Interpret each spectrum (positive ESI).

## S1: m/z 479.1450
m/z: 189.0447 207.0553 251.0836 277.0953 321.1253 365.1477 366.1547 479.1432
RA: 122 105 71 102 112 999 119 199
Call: Formula candidates: C25H23N2O8+ 0.27; C26H27N2O3S2+ 0.12. Retention 139 s.

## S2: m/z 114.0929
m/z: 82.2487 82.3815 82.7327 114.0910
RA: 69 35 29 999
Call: Ion formula probably C6H12NO+. A better scan would help confirm this. Retention 97 s.

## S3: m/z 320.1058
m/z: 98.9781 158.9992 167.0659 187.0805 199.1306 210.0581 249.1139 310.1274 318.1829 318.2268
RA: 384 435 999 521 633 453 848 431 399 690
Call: Unassigned. Retention 164 s.

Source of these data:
Sample origin: Homo sapiens
Mass spectrometer: maXis
Material: facial skin swab
Method: C18 reverse phase, ESI positive, maXis
Extract: ethanol-water 1:1
Clinical group: healthy
Study: Shiseido skin samples
Tags: skin, beauty products
Accession: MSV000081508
